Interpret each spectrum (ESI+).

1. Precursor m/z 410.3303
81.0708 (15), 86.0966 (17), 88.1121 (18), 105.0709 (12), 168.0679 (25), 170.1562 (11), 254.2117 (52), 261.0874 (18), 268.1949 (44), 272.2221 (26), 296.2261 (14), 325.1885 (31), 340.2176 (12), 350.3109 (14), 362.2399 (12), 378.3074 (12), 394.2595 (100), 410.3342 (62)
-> Precursor loses C2H4O2 to 350.3109. Fragments with one fitting formula: 105.0709 C8H9+, 88.1121 C5H14N+, 86.0966 C5H12N+, 81.0708 C6H9+. Commonly read as 86.0966 (leucine or isoleucine immonium), though other structures fit. Eluted at 254 s.

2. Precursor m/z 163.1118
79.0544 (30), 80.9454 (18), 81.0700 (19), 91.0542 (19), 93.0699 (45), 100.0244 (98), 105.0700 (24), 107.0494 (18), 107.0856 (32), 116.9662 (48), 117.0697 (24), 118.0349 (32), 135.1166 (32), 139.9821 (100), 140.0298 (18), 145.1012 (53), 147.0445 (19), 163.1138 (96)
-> Precursor loses H2O to 145.1012, CO to 135.1166, C2H6O to 117.0697, C4H8 to 107.0494. Fragments with one fitting formula: 145.1012 C11H13+, 135.1166 C10H15+, 117.0697 C9H9+, 107.0856 C8H11+, 105.0700 C8H9+, 93.0699 C7H9+, 91.0542 C7H7+, 81.0700 C6H9+, 79.0544 C6H7+. Commonly read as 91.0542 (benzyl or tropylium), though other structures fit. Eluted at 254 s.

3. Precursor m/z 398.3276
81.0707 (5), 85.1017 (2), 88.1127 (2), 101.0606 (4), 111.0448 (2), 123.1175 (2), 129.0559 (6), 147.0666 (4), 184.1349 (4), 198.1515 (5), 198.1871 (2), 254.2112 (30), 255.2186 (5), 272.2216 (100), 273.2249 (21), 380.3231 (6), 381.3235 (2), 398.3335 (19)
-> Tentative composition C23H44NO4+. Eluted at 255 s.
Fragment ions: 81.0707: C6H9+; 101.0606: C5H9O2+; 254.2112: C15H28NO2+; 272.2216: C15H30NO3+

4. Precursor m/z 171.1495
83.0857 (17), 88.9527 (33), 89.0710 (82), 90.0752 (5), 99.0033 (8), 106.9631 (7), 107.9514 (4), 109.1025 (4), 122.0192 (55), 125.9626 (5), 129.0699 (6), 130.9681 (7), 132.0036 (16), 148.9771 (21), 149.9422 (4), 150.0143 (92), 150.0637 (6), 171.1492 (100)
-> Tentative composition C9H19N2O+. This spectrum alone may not be enough to confirm it. Some main peaks are unassigned, so the spectrum may be mixed. Eluted at 255 s.

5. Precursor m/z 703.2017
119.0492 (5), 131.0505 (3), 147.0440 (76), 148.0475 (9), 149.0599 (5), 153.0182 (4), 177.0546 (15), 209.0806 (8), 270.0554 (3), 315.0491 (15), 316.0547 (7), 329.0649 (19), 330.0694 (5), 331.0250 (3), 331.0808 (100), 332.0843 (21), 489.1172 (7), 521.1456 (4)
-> Tentative composition C37H35O14+. Eluted at 256 s.
Fragment ions: 119.0492: C8H7O+; 147.0440: C9H7O2+; 149.0599: C9H9O2+; 153.0182: C7H5O4+; 177.0546: C10H9O3+; 209.0806: C11H13O4+; 315.0491: C16H11O7+; 329.0649: C17H13O7+; 331.0808: C17H15O7+; 489.1172: C27H21O9+

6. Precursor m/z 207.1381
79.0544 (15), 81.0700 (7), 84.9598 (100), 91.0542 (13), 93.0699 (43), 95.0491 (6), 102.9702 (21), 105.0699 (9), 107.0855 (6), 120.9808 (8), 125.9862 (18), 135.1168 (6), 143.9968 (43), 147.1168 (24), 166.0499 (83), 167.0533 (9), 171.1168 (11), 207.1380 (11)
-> The ion is C13H19O2+. Some main peaks are unassigned, so the spectrum may be mixed. Eluted at 256 s.

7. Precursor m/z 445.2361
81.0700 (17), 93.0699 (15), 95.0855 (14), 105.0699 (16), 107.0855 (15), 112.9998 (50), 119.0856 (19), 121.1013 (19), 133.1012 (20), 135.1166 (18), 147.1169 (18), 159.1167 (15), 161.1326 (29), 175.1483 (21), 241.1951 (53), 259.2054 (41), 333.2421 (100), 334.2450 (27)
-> C22H38O7P+; most likely C22H37O7P as [M+H]+. No structure assigned. Eluted at 256 s.
Fragment ions: 81.0700: C6H9+; 93.0699: C7H9+; 95.0855: C7H11+; 105.0699: C8H9+; 107.0855: C8H11+; 112.9998: CH6O4P+; 119.0856: C9H11+; 121.1013: C9H13+; 133.1012: C10H13+; 135.1166: C10H15+; 147.1169: C11H15+; 159.1167: C12H15+; 161.1326: C12H17+; 175.1483: C13H19+; 241.1951: C18H25+; 259.2054: C18H27O+; 333.2421: C21H33O3+
Possible structures for C22H37O7P [M+H]+ (probability): CCC=CCC=CCC=CCC=CCCCCC(=O)OCC(O)COP(=O)(O)OC (in silico), p=0.08; CCC=CCC=CCC=CCC=CCCCCC(=O)OC(CO)COP(=O)(O)OC (in silico), p=0.03; something else, p=0.89

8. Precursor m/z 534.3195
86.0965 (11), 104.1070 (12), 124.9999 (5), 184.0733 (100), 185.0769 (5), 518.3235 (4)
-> Likely the lipid PC 18:2 (C26H48NO8P, [M+H]+). Eluted at 257 s.
Fragment ions: 86.0965: C5H12N+; 104.1070: C5H14NO+; 124.9999: C2H6O4P+; 184.0733: C5H15NO4P+

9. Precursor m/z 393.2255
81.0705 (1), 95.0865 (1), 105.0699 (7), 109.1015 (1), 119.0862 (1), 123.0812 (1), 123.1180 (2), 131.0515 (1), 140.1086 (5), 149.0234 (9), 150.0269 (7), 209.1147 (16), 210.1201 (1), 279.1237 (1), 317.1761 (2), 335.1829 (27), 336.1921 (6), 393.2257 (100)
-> Tentative composition C22H33O6+. This scan alone may not settle the call. Eluted at 257 s.
Fragment ions: 81.0705: C6H9+; 95.0865: C7H11+; 105.0699: C8H9+; 109.1015: C8H13+; 119.0862: C9H11+; 123.0812: C8H11O+; 123.1180: C9H15+; 149.0234: C8H5O3+; 279.1237: C15H19O5+; 317.1761: C19H25O4+ (C3H8O2 lost); 335.1829: C19H27O5+ (C3H6O lost); 336.1921: C19H28O5+•; 393.2257: C22H33O6+ (precursor)
Possible structures for C22H32O6 [M+H]+ (probability): Akaeolide, CCCC1C(=O)C2CCC3(C)CC(C)C(O3)C(O)C=C(C)C(=O)CC1OC2=O, p=0.08; CC(=O)OC1CCC2(C)C3CC(C4=CCOC4=O)OC3(C)CCC2C1(C)CO, p=0.05; something else, p=0.87

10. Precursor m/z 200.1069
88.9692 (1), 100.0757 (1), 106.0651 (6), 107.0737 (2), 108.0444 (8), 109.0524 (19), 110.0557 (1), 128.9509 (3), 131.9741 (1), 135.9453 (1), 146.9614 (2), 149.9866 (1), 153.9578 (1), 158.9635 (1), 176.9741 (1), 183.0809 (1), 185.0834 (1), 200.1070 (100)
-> C13H14NO+; most likely C13H13NO as [M+H]+. No structure assigned. Class: Benzene and substituted derivatives. Eluted at 258 s.
Fragment ions: 100.0757: C5H10NO+; 106.0651: C7H8N+ (C6H6O lost); 107.0737: C7H9N+•; 108.0444: C6H6NO+ (C7H8 lost); 109.0524: C6H7NO+•; 183.0809: C13H11O+ (NH3 lost); 200.1070: C13H14NO+ (precursor)
Possible structures for C13H13NO [M+H]+ (probability): p-(p-Toluidino)phenol, Cc1ccc(Nc2ccc(O)cc2)cc1, p=0.16; 4-(2-methylanilino)phenol, Cc1ccccc1Nc1ccc(O)cc1, p=0.03; something else, p=0.81

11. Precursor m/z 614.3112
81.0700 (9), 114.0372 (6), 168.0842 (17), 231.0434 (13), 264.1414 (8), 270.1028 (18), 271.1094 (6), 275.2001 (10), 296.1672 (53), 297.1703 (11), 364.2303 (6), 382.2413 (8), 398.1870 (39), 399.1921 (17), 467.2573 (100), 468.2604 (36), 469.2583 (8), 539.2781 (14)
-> C29H48N3O9S+; most likely C29H47N3O9S as [M+H]+. No structure assigned. Class: Carboxylic acids and derivatives. This ion alone may not settle the call. Eluted at 259 s.
Fragment ions: 81.0700: C6H9+; 114.0372: C5H8NS+; 168.0842: C9H14NS+; 264.1414: C15H22NOS+; 270.1028: C18H12N3+; 275.2001: C18H27O2+; 296.1672: C16H26NO2S+; 539.2781: C27H43N2O7S+ (C2H5NO2 lost)

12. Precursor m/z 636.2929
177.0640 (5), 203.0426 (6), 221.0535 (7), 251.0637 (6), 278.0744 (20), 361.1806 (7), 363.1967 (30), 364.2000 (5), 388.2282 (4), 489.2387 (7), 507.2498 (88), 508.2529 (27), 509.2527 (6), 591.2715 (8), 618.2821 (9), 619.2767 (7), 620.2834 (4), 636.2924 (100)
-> C29H47N3NaO9S+; most likely C29H47N3O9S as [M+Na]+. No structure assigned. Class: Carboxylic acids and derivatives. Eluted at 259 s.
Fragment ions: 177.0640: C7H10N2NaO2+; 203.0426: C8H8N2NaO3+; 221.0535: C8H10N2NaO4+; 507.2498: C24H40N2NaO6S+; 591.2715: C28H44N2NaO8S+ (CH3NO lost); 618.2821: C29H45N3NaO8S+ (H2O lost); 636.2924: C29H47N3NaO9S+ (precursor)

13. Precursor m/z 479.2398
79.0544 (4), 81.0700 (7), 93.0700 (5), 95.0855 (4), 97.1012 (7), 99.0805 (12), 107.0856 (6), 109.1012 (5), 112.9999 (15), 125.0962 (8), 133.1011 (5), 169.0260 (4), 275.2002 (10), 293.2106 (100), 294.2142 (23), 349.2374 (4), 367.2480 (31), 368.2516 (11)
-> Fragments with one fitting formula: 107.0856 C8H11+, 97.1012 C7H13+, 93.0700 C7H9+, 81.0700 C6H9+. Eluted at 259 s.

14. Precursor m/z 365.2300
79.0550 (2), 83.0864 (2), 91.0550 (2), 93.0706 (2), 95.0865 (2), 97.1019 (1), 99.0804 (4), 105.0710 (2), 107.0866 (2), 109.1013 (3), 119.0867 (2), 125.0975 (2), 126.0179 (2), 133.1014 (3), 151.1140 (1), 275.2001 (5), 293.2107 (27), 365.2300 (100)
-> Formula candidates: C21H33O5+ (85% of fragment height); C19H34NaO5+ (85% of fragment height). If C21H33O5+: fragment formulas: 293.2107 C18H29O3+, 275.2001 C18H27O2+, 133.1014 C10H13+, 119.0867 C9H11+, 109.1013 C8H13+, 107.0866 C8H11+, 105.0710 C8H9+, 99.0804 C6H11O+, 97.1019 C7H13+, 95.0865 C7H11+, 93.0706 C7H9+, 91.0550 C7H7+, 83.0864 C6H11+, 79.0550 C6H7+. Eluted at 260 s.

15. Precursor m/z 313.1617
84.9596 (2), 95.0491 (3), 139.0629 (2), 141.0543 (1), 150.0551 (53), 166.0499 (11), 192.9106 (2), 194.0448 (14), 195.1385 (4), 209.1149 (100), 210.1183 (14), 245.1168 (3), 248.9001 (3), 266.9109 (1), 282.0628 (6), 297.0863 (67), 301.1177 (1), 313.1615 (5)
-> Tentative composition C14H26NaO6+. This ion alone may not settle the call. Some main peaks are unassigned, so the spectrum may be mixed. Eluted at 260 s.

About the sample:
Species: Zea mays
Acquired on: Q-Exactive
Preparation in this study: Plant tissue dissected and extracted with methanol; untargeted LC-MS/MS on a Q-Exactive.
Material: corn plant tissue
Extract: methanol
Treatment: untreated control
Data set: Corn-Bacillus Interaction V
